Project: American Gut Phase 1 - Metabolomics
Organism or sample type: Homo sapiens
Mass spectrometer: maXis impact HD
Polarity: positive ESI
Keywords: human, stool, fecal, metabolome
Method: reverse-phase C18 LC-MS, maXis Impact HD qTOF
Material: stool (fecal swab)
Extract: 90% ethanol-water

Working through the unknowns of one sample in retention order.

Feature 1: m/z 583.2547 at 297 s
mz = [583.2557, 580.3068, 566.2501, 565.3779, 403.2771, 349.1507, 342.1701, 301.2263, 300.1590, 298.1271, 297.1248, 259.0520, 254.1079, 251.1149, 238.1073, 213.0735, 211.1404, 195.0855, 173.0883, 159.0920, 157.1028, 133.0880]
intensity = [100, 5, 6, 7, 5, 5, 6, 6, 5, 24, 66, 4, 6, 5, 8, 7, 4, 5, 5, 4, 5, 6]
assignment = ["C33H35N4O6+ precursor", "", "", "", "", "C16H21N4O5+", "C20H24NO4+", "", "C18H22NO3+", "", "C20H15N3+•", "", "", "", "C12H16NO4+", "C8H11N3O4+•", "C6H19N4O4+", "C7H15O6+", "", "C10H11N2+", "", ""]
ID: Tentative composition C33H35N4O6+. Confidence 0.55.

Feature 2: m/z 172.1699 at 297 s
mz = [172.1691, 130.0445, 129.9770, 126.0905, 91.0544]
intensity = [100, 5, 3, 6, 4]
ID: Tentative composition C10H22NO+.

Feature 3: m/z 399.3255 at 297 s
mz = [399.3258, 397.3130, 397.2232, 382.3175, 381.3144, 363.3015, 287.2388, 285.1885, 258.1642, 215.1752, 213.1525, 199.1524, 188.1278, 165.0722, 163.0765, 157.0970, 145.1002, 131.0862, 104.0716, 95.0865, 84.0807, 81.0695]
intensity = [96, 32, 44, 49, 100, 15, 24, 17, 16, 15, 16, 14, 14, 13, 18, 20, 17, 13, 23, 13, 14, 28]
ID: Neutral losses: H2O to 381.3144. Low-mass fragments fit 157.0970 C7H13N2O2+, 145.1002 C11H13+, 84.0807 C5H10N+, 81.0695 C6H9+. No formula scored well. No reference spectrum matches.

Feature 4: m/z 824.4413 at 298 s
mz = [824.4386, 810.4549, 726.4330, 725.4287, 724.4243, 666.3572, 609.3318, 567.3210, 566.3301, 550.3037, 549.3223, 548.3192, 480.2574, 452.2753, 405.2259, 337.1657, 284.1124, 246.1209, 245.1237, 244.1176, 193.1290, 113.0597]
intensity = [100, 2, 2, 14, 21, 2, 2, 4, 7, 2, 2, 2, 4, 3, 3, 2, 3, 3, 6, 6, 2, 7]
assignment = ["C40H67NNaO15+ precursor", "", "", "C35H65O15+", "", "", "", "", "", "C22H48NO14+", "C25H50NaO11+", "", "", "C26H39NNaO4+", "C23H33O6+", "", "C13H18NO6+", "", "", "C11H18NO5+", "", "C6H9O2+"]
ID: Likely formula C40H67NO15 ([M+Na]+, ion C40H67NNaO15+). Likely class: Organooxygen compounds. Another ion of the same compound would help confirm this. Confidence 0.79.

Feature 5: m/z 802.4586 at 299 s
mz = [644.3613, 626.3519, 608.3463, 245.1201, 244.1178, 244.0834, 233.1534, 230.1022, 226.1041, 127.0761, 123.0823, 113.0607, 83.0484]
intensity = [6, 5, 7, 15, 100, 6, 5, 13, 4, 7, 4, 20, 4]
assignment = ["C32H54NO12+", "C32H52NO11+", "C25H54NO15+", "", "C11H18NO5+", "", "C15H21O2+", "C10H16NO5+", "", "", "", "", "C5H7O+"]
ID: Likely formula C40H67NO15 ([M+H]+, ion C40H68NO15+). Likely class: Organooxygen compounds. Confidence 0.81.

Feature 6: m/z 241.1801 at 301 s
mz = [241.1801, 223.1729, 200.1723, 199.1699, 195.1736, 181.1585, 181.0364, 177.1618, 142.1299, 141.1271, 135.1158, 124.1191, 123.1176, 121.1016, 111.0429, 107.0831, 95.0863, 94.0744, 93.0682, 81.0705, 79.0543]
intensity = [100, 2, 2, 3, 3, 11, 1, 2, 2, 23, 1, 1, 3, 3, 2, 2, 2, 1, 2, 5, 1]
assignment = ["C14H25O3+ precursor", "", "", "", "C13H23O+", "C12H21O+", "", "", "", "C9H17O+", "C10H15+", "", "", "C9H13+", "C6H7O2+", "", "C7H11+", "", "", "C6H9+", "C6H7+"]
ID: Tentative composition C14H25O3+. This scan alone may not settle the call. Confidence 0.89.

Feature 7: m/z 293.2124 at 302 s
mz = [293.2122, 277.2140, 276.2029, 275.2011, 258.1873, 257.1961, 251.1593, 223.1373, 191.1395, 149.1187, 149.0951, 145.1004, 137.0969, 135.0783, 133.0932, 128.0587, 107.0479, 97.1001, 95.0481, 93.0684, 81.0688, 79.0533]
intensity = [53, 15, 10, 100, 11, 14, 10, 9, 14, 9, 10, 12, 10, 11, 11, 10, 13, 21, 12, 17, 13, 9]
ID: Tentative composition C18H29O3+. This scan alone may not settle the call.

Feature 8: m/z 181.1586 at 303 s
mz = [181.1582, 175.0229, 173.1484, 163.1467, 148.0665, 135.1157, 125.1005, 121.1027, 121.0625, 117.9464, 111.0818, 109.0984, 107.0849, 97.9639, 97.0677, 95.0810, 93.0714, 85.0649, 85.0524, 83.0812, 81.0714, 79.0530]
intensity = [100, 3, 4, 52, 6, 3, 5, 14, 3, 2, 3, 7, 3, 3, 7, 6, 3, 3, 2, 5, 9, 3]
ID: Composition C12H21O+; not identified further. This scan alone may not settle the call.

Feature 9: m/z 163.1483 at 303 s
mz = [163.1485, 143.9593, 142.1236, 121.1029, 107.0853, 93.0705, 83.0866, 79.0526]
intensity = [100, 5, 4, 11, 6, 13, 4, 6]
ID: Composition C12H19+; not identified further. This scan alone may not settle the call.

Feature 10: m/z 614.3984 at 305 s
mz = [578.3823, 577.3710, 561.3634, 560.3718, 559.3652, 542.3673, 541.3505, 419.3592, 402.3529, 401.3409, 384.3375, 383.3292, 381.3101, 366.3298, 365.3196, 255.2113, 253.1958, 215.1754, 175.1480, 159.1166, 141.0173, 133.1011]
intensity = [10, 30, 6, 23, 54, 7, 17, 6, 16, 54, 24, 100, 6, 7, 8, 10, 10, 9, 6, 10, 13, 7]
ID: Tentative composition C33H57O10+. What was isolated is the M+1 isotope of that ion. Confidence 0.67.

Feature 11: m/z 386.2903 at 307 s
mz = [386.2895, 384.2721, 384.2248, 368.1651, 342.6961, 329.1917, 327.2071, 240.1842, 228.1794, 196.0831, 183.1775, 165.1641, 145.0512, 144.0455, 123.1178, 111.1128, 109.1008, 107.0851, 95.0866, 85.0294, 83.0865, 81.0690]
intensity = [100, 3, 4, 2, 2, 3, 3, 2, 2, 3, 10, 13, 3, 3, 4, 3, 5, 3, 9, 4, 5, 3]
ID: Tentative composition C21H40NO5+.

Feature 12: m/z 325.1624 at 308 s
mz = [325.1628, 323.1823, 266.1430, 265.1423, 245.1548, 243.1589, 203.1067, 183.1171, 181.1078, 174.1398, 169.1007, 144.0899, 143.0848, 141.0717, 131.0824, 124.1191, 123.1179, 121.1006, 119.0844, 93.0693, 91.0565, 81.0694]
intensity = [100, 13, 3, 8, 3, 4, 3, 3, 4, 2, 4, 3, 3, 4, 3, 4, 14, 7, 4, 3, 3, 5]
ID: Tentative composition C15H26NaO6+.

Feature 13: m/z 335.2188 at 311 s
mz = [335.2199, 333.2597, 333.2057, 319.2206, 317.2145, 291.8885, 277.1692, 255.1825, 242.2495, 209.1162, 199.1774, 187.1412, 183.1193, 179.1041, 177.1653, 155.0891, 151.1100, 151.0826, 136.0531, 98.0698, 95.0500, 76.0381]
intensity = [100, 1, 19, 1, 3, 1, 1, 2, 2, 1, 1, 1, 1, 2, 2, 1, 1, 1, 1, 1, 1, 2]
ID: Tentative composition C18H32NaO4+. This scan alone may not settle the call.

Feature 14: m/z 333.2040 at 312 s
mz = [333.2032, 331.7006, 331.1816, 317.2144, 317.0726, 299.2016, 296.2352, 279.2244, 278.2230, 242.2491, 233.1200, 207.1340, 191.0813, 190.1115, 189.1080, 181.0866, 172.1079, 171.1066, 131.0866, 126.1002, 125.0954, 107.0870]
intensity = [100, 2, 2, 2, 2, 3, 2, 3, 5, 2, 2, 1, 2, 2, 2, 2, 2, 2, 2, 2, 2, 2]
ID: Low-mass fragments fit 172.1079 C7H14N3O2+. No formula scored well. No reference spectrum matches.

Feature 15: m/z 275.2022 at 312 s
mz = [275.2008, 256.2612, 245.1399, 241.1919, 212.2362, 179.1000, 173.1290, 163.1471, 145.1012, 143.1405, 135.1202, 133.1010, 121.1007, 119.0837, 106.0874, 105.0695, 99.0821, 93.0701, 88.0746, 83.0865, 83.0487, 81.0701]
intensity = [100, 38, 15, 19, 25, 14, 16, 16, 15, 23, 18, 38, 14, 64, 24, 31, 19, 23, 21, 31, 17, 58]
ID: Low-mass fragments fit 145.1012 C11H13+, 133.1010 C10H13+, 93.0701 C7H9+, 81.0701 C6H9+. No formula scored well. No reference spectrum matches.
